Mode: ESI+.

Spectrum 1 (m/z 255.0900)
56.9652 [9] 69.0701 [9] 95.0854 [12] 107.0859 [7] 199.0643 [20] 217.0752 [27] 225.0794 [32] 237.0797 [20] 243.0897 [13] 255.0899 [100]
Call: Precursor loses H2O to 237.0797, CH2O to 225.0794. By mass alone: 107.0859 C8H11+, 95.0854 C7H11+, 69.0701 C5H9+. Observed at 248 s.

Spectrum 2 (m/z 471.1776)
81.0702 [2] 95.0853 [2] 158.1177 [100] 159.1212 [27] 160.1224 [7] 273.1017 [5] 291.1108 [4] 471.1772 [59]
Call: Ion formula C27H28NaO6+; adduct and structure open. This ion alone may not settle the call. Some main peaks are unassigned, so the spectrum may be mixed. Observed at 248 s.

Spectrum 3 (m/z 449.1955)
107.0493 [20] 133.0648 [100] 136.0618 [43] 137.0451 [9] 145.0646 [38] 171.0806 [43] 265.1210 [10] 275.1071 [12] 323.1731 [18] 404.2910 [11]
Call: Ion C27H29O6+, likely [M+H]+ of C27H28O6; structure open. A better scan would help confirm this. Estimated probability 0.84. Observed at 249 s.
Peak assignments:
107.0493: C7H7O+
133.0648: C9H9O+
137.0451: C4H9O5+
145.0646: C10H9O+
171.0806: C12H11O+
275.1071: C19H15O2+ loss of C8H14O4

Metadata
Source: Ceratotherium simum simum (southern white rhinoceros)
Mass spectrometer: Q Exactive
Study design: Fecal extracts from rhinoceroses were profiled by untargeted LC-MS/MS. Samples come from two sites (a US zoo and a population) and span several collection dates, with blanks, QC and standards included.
Material: feces
Latitude and longitude as deposited: 32.88 N, 117.23 W
Sex: female
Method: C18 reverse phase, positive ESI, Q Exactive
Extract: methanol-water (1:1)
Health: healthy
Setting: zoo
Dataset: SD Zoo - Rhino fecal samples 2019
Repository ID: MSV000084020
